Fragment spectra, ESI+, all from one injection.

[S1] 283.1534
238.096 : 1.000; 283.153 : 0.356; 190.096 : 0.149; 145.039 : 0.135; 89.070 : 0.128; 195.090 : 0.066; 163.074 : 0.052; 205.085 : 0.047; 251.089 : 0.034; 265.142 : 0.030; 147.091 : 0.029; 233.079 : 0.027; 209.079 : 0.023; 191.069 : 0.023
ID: Reads as calcium adduct ion (CaC10H26N3O2Na+). RT 4.4 min.

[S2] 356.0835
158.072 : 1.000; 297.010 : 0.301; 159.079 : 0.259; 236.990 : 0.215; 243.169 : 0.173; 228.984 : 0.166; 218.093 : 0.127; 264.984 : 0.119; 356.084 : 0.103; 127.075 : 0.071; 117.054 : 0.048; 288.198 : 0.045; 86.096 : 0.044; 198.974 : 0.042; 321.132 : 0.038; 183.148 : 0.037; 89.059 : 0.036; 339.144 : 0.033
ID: Precursor loses C3H9N to 297.010. Small ions: 127.075 C7H11O2+. Tentative formulas, best first: C11H19ClN3O8+ (76% of fragment height). RT 4.4 min.

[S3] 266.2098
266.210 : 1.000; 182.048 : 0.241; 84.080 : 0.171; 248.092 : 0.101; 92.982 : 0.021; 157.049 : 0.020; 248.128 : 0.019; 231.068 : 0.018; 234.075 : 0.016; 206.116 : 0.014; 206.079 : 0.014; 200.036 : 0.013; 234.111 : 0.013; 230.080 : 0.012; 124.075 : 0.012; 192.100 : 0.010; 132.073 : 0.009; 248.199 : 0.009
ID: Best ion formula, uncertain: C16H28NO2+. The call may need more than this one scan. RT 4.4 min.

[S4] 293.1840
180.101 : 1.000 C10H14NO2+; 86.096 : 0.894 C5H12N+; 120.080 : 0.634 C8H10N+; 293.184 : 0.081 precursor; 222.220 : 0.068; 138.090 : 0.045 C8H12NO+; 163.074 : 0.043 C10H11O2+; 275.133 : 0.033; 121.064 : 0.032; 154.158 : 0.029; 247.141 : 0.028; 138.054 : 0.027; 124.075 : 0.027; 141.090 : 0.026; 233.164 : 0.026; 84.080 : 0.022; 138.127 : 0.022
ID: Tentatively COC(=O)C(Cc1ccccc1)NC(=O)C(N)CC(C)C or a related isomer (C16H24N2O3, [M+H]+). Likely class: Carboxylic acids and derivatives. RT 4.5 min.
Ranked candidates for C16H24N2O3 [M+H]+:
  39% COC(=O)C(Cc1ccccc1)NC(=O)C(N)CC(C)C
  61% something else

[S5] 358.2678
86.096 : 1.000 C5H12N+; 199.179 : 0.544 C11H23N2O+; 227.174 : 0.234 C12H23N2O2+; 158.072 : 0.114 C11H10O+•; 245.185 : 0.087 C12H25N2O3+; 140.106 : 0.044 C8H14NO+; 159.079 : 0.037; 148.111 : 0.037; 112.111 : 0.035; 323.111 : 0.027; 145.022 : 0.026; 299.008 : 0.025; 93.069 : 0.022; 238.988 : 0.021; 132.101 : 0.020; 323.147 : 0.020
ID: Ion C18H36N3O4+, likely [M+H]+ of C18H35N3O4; structure open. RT 4.4 min.
Ranked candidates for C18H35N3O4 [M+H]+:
  15% Leu-leu-leu, CC(C)CC(N)C(=O)NC(CC(C)C)C(=O)NC(CC(C)C)C(=O)O
  4% Ile-Ile-Ile, CCC(C)C(N)C(=O)NC(C(=O)NC(C(=O)O)C(C)CC)C(C)CC
  81% something else

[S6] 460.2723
117.054 : 1.000 C5H9O3+; 89.059 : 0.336 C4H9O2+; 133.085 : 0.240 C6H13O3+; 161.080 : 0.108 C7H13O4+; 177.111 : 0.069 C8H17O4+; 443.246 : 0.054 C19H39O11+ loss of NH3; 87.044 : 0.034
ID: Likely COC(=O)COCCOCCOCCOCCOCCOCCOCCOCCO (C19H38O11, [M+NH4]+). Likely class: Carboxylic acids and derivatives. RT 4.4 min.
Ranked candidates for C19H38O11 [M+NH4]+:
  74% COC(=O)COCCOCCOCCOCCOCCOCCOCCOCCO
  5% O=C(O)CCOCCOCCOCCOCCOCCOCCOCCOCCO
  21% something else

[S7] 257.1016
257.102 : 1.000 precursor; 186.101 : 0.394 C11H12N3+ loss of C2HNO2; 214.096 : 0.233 C12H12N3O+ loss of HNCO; 243.048 : 0.025; 225.038 : 0.016; 159.090 : 0.015; 171.078 : 0.014; 179.069 : 0.008
ID: Likely Lumiflavin, Cc1cc2nc3c(O)nc(=O)nc-3n(C)c2cc1C (C13H12N4O2, [M+H]+). Likely class: Pteridines and derivatives. RT 4.3 min.
Ranked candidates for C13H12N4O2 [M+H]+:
  81% Lumiflavin, Cc1cc2nc3c(O)nc(=O)nc-3n(C)c2cc1C
  19% something else

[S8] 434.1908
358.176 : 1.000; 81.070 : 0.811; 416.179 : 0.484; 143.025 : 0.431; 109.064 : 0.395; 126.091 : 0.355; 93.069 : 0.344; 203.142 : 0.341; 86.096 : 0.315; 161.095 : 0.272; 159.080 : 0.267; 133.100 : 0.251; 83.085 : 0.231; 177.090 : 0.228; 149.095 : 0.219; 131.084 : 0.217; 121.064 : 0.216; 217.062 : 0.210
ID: Precursor loses H2O to 416.179. Tentative formulas, best first: C19H33NO8P+ (96% of fragment height). The first would be C19H32NO8P as [M+H]+. Assuming C19H33NO8P+: peaks explained: 416.179 C19H31NO7P+, 358.176 C17H29NO5P+, 203.142 C14H19O+, 177.090 C11H13O2+, 161.095 C11H13O+, 159.080 C11H11O+, 149.095 C10H13O+, 133.100 C10H13+, 131.084 C10H11+, 126.091 C7H12NO+, 121.064 C8H9O+, 109.064 C7H9O+, 93.069 C7H9+, 86.096 C5H12N+, 83.085 C6H11+, 81.070 C6H9+. RT 4.4 min.

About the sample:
Source given for the study: environmental samples
Instrument: Q Exactive
Preparation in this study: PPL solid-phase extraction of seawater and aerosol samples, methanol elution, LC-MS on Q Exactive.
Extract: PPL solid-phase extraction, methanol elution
Time: bloom 3
Material: seawater dissolved organic matter
Dataset: IIN - MART2018 Sea Spray Aerosol
Tags: Aerosol, DOM, Sea Spray Aerosol, Non-targted metabolomics
